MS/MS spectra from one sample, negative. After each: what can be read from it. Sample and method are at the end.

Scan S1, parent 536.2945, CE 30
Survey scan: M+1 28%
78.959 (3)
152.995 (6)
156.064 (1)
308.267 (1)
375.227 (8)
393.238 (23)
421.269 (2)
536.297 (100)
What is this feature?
Likely formula C25H48NO9P ([M-H]-, ion C25H47NO9P-). Confidence 0.85. RT 38 s.
Peak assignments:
  78.959 O3P-
  152.995 C3H6O5P-
  375.227 C19H36O5P- (loss of C6H11NO4)
  393.238 C19H38O6P- (loss of C6H9NO3)
  421.269 C21H42O6P- (loss of C4H5NO3)
  536.297 C25H47NO9P- (precursor)

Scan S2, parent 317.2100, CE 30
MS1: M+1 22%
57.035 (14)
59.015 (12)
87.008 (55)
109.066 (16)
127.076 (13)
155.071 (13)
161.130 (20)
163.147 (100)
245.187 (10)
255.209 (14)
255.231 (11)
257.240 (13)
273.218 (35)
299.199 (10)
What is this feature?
A weak lead: FA 20:5;O, C20H30O3, [M-H]-. Confidence 0.51. RT 38 s.
Peak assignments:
  57.035 C3H5O-
  59.015 C2H3O2-
  87.008 C3H3O3-
  109.066 C7H9O-
  127.076 C7H11O2- (loss of C13H18O)
  155.071 C8H11O3- (loss of C12H18)
  163.147 C12H19- (loss of C8H10O3)
  255.209 C19H27- (loss of CH2O3)
  299.199 C20H27O2- (loss of H2O)

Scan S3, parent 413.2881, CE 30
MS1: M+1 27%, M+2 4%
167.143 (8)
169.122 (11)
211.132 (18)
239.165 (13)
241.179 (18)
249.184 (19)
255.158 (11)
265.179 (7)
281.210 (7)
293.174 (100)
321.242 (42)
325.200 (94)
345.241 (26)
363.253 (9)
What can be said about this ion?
Best ion formula, uncertain: C23H41O6-. Confidence 0.59. RT 38 s.
Peak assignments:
  167.143 C11H19O-
  169.122 C10H17O2-
  211.132 C12H19O3-
  239.165 C14H23O3- (loss of C9H18O3)
  241.179 C14H25O3- (loss of C9H16O3)
  249.184 C16H25O2- (loss of C7H16O4)
  255.158 C14H23O4- (loss of C9H18O2)
  265.179 C16H25O3- (loss of C7H16O3)
  281.210 C17H29O3- (loss of C6H12O3)
  321.242 C20H33O3- (loss of C3H8O3)
  325.200 C18H29O5- (loss of C5H12O)
  345.241 C22H33O3- (loss of CH8O3)
  363.253 C22H35O4- (loss of CH6O2)

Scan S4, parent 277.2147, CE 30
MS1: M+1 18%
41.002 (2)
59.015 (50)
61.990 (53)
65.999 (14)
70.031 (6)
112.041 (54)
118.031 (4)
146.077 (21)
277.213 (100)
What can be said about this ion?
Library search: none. No formula scored well. Small ions: 70.031 C3H4NO-, 59.015 C2H3O2-. RT 39 s.

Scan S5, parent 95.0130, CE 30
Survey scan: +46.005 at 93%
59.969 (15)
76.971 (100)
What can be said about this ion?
Best ion formula, uncertain: C5H3O2-. Another ion of the same compound would help confirm this. Much of the strong signal is not assigned to this ion. RT 41 s.

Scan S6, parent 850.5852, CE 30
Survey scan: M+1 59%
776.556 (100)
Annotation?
A weak lead: PC O-38:6, C46H82NO7P, [M+CH3COO]-. Confidence 0.53. RT 41 s.
Peak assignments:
  776.556 C45H79NO7P- (loss of C3H6O2)

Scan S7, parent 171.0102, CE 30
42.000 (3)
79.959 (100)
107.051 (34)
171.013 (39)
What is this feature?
[M-H]- of C7H8O3S, probably p-Toluenesulfonic acid, Cc1ccc(S(=O)(=O)O)cc1. Confidence 0.80. The spectrum may be mixed. RT 42 s.
Candidates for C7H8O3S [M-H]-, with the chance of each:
  p-Toluenesulfonic acid, Cc1ccc(S(=O)(=O)O)cc1 0.80
  2-Methylbenzenesulfonic acid, Cc1ccccc1S(=O)(=O)O 0.09
  none of these 0.11
Peak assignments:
  107.051 C7H7O- (loss of O2S)
  171.013 C7H7O3S- (precursor)

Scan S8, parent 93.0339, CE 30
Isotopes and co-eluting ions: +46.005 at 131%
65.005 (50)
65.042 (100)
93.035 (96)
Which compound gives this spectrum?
Composition C6H5O-; not identified further. This scan alone may not settle the call. RT 43 s.

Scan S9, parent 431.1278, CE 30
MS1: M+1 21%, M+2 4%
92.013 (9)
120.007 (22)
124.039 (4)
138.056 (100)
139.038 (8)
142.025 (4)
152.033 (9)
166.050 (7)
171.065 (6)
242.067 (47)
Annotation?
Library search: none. Formula candidates: C17H23N2O11- (score 0.41, explains 100%); C21H23N2O6S- (score 0.11, explains 100%). RT 45 s.

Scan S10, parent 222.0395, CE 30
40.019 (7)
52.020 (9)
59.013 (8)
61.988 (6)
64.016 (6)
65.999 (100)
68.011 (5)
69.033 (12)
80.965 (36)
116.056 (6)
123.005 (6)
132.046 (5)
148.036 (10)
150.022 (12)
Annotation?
Best ion formula, uncertain: C10H8NO5-. This scan alone may not settle the call. Confidence 0.84. RT 46 s.
Peak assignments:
  40.019 C2H2N- (loss of C8H6O5)
  52.020 C3H2N- (loss of C7H6O5)
  59.013 C2H3O2- (loss of C8H5NO3)
  65.999 C3NO- (loss of C7H8O4)
  69.033 C4H5O- (loss of C6H3NO4)
  132.046 C8H6NO- (loss of C2H2O4)

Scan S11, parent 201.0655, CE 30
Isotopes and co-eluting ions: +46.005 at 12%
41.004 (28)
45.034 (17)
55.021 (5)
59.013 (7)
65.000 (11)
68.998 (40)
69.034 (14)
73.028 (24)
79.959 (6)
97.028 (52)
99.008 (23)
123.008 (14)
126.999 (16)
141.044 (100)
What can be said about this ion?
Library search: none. Formula candidates: C11H9N2O2- (score 0.85, explains 71%). Top candidate: [M-H]- of C11H10N2O2. If C11H9N2O2-: main product ions: 141.044 C9H5N2-, 97.028 C5H5O2-, 73.028 C3H5O2-, 69.034 C4H5O-, 68.998 C3HO2-, 59.013 C2H3O2-, 55.021 C3H3O-, 41.004 C2HO-. Neutral losses: C2H4O2 to 141.044. RT 47 s.

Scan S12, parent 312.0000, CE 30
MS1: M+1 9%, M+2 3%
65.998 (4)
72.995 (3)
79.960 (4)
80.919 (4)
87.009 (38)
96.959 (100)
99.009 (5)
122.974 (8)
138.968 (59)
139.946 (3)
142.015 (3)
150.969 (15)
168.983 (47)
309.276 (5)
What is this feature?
Reads as inorganic or metal-containing ion. Confidence 0.80. RT 47 s.

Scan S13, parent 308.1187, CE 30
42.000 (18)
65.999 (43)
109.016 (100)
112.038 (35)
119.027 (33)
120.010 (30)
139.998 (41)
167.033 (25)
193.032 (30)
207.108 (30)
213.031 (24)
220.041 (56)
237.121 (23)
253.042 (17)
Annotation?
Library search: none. No formula scored well. The spectrum may be mixed. RT 48 s.

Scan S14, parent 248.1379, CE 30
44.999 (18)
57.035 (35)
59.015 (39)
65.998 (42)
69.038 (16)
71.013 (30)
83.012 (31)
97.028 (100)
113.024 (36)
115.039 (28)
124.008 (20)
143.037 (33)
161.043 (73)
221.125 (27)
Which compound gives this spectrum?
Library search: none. No formula scored well. Small ions: 71.013 C3H3O2-, 59.015 C2H3O2-, 57.035 C3H5O-. The spectrum may be mixed. RT 48 s.

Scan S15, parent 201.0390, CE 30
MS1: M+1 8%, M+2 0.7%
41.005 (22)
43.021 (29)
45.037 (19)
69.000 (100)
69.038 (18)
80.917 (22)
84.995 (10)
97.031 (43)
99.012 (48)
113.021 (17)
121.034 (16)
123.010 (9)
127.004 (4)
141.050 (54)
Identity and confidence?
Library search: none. No formula scored well. Small ions: 43.021 C2H3O-, 41.005 C2HO-. RT 49 s.

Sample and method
MS platform: ABI Sciex 6600 TripleTOF
Study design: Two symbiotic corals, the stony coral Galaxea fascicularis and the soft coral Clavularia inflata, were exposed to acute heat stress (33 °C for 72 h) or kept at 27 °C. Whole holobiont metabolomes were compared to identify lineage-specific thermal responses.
Sample: method: HILIC, negative mode; run type: pooled QC; chromatography: HILIC; ACQUITY UPLC BEH Amide (100 x 2.1mm,1.7um); sample source: holobiont; material: Holobiont
Dataset: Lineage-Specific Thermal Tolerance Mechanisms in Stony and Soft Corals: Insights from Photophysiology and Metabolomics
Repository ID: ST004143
